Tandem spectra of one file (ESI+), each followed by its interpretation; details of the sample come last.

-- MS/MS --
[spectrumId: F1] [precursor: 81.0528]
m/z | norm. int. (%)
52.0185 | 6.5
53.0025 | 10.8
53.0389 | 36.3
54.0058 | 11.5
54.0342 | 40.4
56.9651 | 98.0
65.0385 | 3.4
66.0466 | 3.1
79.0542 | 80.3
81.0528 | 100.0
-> No confident match or formula. RT 10.5 min.

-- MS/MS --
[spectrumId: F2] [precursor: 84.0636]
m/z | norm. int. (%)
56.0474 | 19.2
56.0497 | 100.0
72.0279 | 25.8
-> Ion C4H7N2+, likely [M+H]+ of C4H6N2; structure open. The selected precursor is its M+1 isotope peak. Confidence 0.75. RT 10.5 min.

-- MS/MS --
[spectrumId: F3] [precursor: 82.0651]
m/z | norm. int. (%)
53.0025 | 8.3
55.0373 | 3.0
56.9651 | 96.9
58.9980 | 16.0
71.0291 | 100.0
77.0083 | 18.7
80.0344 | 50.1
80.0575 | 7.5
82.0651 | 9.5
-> Ion formula C5H8N+; adduct and structure open. Another ion of the same compound would help confirm this. Much of the strong signal is not assigned to this ion. RT 10.6 min.

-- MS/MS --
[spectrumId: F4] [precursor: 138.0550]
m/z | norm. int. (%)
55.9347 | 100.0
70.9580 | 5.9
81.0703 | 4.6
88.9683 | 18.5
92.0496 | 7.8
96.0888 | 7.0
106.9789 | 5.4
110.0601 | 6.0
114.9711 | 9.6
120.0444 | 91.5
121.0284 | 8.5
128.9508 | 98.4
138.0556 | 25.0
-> Ion formula C7H8NO2+; adduct and structure open. Much of the strong signal is not assigned to this ion. RT 10.6 min.

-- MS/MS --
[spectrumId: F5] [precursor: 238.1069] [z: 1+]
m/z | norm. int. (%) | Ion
92.0797 | 15.8 | 
120.0808 | 100.0 | C8H10N+
139.0451 | 6.4 | 
149.1902 | 5.6 | 
166.0866 | 12.1 | C9H12NO2+ loss of C3H4O2
171.2119 | 5.5 | 
192.1021 | 65.3 | C11H14NO2+ loss of CH2O2
238.1079 | 5.8 | precursor
-> Tentatively N-lactoyl-phenylalanine, CC(O)C(=O)NC(Cc1ccccc1)C(=O)O (C12H15NO4, [M+H]+). Confidence 0.59. RT 10.6 min.
Candidates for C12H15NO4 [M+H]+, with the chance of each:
- N-lactoyl-phenylalanine, CC(O)C(=O)NC(Cc1ccccc1)C(=O)O 0.59
- 3-hydroxypropionyl phenylalanine, O=C(CCO)NC(Cc1ccccc1)C(=O)O 0.07
- other 0.34

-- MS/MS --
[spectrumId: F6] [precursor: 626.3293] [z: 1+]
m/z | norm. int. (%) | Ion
86.0963 | 7.5 | C5H12N+
104.1070 | 68.0 | C5H14NO+
184.0733 | 100.0 | C5H15NO4P+
240.1003 | 3.5 | 
583.1918 | 7.6 | 
608.3209 | 10.2 | C28H51NO11P+ loss of H2O
626.3308 | 37.3 | precursor
-> Ion C28H53NO12P+, likely [M+H]+ of C28H52NO12P; structure open. A better scan would help confirm this. Confidence 0.88. RT 10.6 min.

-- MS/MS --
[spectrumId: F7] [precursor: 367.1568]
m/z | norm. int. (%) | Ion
97.0649 | 5.5 | C6H9O+
147.1167 | 5.5 | C11H15+
157.1008 | 8.7 | C12H13+
195.1169 | 10.8 | C15H15+
209.1329 | 8.6 | C16H17+
211.1481 | 34.1 | C16H19+
241.1952 | 5.8 | C18H25+
251.1793 | 32.0 | 
251.8846 | 7.7 | 
269.1898 | 100.0 | C19H25O+ loss of H2O4S
293.8947 | 7.9 | 
303.8786 | 7.6 | 
349.8834 | 8.7 | 
367.1576 | 31.2 | precursor
-> Ion C19H27O5S+, likely [M+H]+ of C19H26O5S; structure open. Likely class: Steroids and steroid derivatives. Confidence 0.85. RT 10.6 min.
Candidates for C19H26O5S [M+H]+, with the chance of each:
- CC12CCC(OS(=O)(=O)O)CC1=CCC1C2=CCC2(C)C(=O)CCC12 0.36
- other 0.64

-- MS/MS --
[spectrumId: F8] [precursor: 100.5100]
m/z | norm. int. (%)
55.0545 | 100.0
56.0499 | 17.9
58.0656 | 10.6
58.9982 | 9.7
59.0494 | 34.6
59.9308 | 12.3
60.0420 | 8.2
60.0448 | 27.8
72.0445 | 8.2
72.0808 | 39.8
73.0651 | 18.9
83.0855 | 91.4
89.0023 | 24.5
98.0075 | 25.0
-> No confident match or formula. RT 10.6 min.

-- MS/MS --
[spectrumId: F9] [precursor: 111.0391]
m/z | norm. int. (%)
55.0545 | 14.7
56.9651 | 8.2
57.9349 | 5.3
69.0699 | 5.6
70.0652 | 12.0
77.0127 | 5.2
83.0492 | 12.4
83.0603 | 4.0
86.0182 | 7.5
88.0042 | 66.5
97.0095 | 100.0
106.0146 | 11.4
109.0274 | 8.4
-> Unknown. RT 10.6 min.

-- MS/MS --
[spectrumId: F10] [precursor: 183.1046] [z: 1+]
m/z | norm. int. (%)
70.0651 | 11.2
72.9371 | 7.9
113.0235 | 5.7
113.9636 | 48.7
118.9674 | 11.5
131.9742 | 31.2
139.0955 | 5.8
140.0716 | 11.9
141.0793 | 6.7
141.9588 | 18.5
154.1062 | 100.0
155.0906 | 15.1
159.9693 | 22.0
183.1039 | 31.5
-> Not annotated. RT 10.7 min.

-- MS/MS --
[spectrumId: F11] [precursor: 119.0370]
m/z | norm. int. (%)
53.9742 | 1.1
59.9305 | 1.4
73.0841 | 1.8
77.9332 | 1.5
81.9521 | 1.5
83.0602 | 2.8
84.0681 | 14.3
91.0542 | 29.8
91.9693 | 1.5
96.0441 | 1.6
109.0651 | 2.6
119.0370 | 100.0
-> Ion formula probably C4H8ClN2+. RT 10.7 min.

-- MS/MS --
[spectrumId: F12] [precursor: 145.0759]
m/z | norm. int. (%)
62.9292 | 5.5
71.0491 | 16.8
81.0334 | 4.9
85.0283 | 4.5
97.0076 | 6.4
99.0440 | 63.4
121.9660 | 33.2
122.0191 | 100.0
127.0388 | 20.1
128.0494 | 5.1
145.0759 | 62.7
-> Ion formula C9H9N2+; adduct and structure open. May be an in-source fragment. Much of the strong signal is not assigned to this ion. RT 10.7 min.

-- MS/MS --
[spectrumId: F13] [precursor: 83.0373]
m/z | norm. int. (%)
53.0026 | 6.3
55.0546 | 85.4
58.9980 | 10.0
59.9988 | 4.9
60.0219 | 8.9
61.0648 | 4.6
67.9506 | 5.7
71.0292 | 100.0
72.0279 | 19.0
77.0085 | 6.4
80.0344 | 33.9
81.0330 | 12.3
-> Unknown. RT 10.7 min.

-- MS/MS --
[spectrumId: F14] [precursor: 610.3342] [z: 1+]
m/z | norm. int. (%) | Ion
86.0964 | 4.5 | C5H12N+
104.1069 | 19.2 | C5H14NO+
184.0733 | 100.0 | C5H15NO4P+
574.3142 | 4.5 | C28H49NO9P+ loss of 2 H2O
592.3229 | 12.9 | C28H51NO10P+ loss of H2O
610.3341 | 8.6 | precursor
-> Ion C28H53NO11P+, likely [M+H]+ of C28H52NO11P; structure open. Confidence 0.70. RT 10.7 min.
Candidates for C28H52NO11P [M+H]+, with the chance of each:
- CCCCCC(O)C=CC1OC(O)CC(O)C1CC=CCCCC(=O)OC(CO)COP(=O)([O-])OCC[N+](C)(C)C (in silico) 0.10
- other 0.90

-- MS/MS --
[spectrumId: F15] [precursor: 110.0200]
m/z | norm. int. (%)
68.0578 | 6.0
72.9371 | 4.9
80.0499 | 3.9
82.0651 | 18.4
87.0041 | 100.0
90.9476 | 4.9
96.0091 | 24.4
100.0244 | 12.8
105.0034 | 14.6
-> Reads as magnesium adduct ion (MgC2H4N3O+). A better scan would help confirm this. Confidence 0.90. RT 10.8 min.

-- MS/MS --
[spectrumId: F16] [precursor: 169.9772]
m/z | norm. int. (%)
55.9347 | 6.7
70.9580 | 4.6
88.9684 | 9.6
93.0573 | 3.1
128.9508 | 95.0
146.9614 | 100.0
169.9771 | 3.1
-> Likely inorganic or metal-containing ion. Confidence 0.80. RT 10.8 min.

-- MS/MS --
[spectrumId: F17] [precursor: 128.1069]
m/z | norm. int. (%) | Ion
55.0545 | 15.7 | C4H7+ loss of C3H7NO
55.9347 | 22.5 | 
57.0450 | 9.1 | 
77.0417 | 7.2 | 
82.0651 | 100.0 | C5H8N+ loss of C2H6O
83.0855 | 49.6 | C6H11+ loss of CH3NO
85.0763 | 8.7 | 
100.0244 | 10.4 | 
100.0756 | 26.6 | C5H10NO+ loss of C2H4
104.9511 | 9.5 | 
105.0730 | 19.9 | 
110.0603 | 6.9 | 
118.0346 | 8.9 | 
128.1071 | 49.1 | precursor
-> Ion formula C7H14NO+; adduct and structure open. A better scan would help confirm this. Confidence 0.97. RT 10.8 min.

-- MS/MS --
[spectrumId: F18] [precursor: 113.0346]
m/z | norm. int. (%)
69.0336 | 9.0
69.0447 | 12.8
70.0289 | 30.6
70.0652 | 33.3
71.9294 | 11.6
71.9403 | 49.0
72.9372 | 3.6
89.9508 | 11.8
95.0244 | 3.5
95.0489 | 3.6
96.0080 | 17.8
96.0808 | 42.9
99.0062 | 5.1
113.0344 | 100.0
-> Ion C4H5N2O2+, likely [M+H]+ of C4H4N2O2; structure open. RT 10.8 min.

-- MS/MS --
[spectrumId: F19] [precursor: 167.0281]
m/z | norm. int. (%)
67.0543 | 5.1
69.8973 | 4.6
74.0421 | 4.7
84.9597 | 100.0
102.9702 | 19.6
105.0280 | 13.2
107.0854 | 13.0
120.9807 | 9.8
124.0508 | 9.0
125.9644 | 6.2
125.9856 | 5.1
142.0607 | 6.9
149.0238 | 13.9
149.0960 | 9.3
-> Low-mass fragments fit 67.0543 C5H7+. RT 10.9 min.

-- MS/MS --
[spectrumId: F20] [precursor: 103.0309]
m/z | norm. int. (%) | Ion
53.0023 | 3.2 | 
56.9651 | 6.2 | 
57.0338 | 6.9 | 
65.0387 | 14.5 | 
67.0544 | 55.3 | C5H7+ loss of HCl
74.9996 | 100.0 | C3H4Cl+ loss of C2H4
75.0998 | 3.4 | 
84.9596 | 3.5 | 
85.0284 | 13.6 | 
88.0717 | 3.9 | 
103.0309 | 12.5 | precursor
-> Ion formula probably C5H8Cl+. Confidence 0.51. RT 10.9 min.
Candidates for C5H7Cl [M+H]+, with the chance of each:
- 1-chloropenta-1,3-diene, CC=CC=CCl 0.16
- chloromethylidenecyclobutane, ClC=C1CCC1 0.07
- other 0.77

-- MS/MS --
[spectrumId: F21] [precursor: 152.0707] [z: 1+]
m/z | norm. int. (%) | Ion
59.0732 | 3.2 | 
70.9030 | 2.4 | 
80.0493 | 2.4 | 
107.9598 | 2.6 | 
110.0600 | 68.8 | C6H8NO+ loss of C2H2O
111.0441 | 3.2 | C6H7O2+ loss of C2H3N
124.0762 | 2.6 | 
124.1126 | 2.9 | 
129.0205 | 4.6 | 
152.0706 | 100.0 | precursor
-> [M+H]+ of C8H9NO2, probably Acetaminophen, CC(=O)Nc1ccc(O)cc1. Confidence 0.71. RT 10.9 min.
Candidates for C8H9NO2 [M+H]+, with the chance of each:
- Acetaminophen, CC(=O)Nc1ccc(O)cc1 0.71
- other 0.29

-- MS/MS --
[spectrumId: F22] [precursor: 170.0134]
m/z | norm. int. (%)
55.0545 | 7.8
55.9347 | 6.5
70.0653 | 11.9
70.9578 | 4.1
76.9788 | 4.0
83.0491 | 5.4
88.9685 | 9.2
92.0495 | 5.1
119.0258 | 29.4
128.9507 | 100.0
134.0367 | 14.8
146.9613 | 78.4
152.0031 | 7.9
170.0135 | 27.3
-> Reads as iron adduct ion (FeC5H10N2O+). Confidence 0.81. RT 10.9 min.

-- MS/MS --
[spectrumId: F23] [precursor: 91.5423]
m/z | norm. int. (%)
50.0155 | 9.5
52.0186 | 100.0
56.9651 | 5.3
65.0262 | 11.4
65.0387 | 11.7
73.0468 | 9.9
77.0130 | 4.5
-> Unknown. RT 10.9 min.

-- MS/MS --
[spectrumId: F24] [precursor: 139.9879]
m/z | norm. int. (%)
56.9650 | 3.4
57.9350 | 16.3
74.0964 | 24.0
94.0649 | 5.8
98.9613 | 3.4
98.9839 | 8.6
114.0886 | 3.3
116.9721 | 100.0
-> Likely inorganic or metal-containing ion. Confidence 0.80. RT 10.9 min.

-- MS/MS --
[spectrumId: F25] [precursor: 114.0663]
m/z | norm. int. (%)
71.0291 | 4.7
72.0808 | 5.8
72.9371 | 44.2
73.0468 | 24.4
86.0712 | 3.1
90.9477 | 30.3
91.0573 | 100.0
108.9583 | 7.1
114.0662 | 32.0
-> Ion formula probably C4H8N3O+. This spectrum alone may not be enough to confirm it. Much of the strong signal is not assigned to this ion. RT 11.0 min.

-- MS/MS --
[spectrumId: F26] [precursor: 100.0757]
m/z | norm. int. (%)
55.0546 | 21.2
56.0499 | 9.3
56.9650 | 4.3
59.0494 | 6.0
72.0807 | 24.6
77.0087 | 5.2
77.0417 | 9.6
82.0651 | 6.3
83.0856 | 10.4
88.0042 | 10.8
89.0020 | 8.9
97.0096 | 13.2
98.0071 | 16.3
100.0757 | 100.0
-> Ion formula C5H10NO+; adduct and structure open. RT 11.0 min.

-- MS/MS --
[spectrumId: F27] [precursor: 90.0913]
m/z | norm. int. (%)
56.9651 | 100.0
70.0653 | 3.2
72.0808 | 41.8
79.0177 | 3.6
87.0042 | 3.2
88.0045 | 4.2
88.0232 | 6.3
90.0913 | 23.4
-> Ion formula C4H12NO+; adduct and structure open. Much of the strong signal is not assigned to this ion. RT 11.0 min.

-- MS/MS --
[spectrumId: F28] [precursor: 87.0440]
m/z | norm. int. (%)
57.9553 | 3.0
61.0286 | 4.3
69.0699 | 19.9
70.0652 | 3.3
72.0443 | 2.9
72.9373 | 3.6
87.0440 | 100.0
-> Low-mass fragments fit 61.0286 C2H5O2+. RT 11.0 min.

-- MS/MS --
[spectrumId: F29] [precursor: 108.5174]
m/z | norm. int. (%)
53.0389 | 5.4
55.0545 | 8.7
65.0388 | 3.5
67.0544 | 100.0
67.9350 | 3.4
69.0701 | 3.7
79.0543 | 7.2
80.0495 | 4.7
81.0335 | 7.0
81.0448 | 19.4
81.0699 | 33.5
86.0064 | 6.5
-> Not annotated. RT 11.0 min.

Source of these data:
Organism: Homo sapiens
Sample metadata: method: LC-MS/MS positive, data-dependent MS2 setting IE1; material: serum (reference material SRM 971)
Title: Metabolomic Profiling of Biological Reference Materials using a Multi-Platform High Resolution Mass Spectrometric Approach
Tags: Metabolomics, Biofluid
Accession: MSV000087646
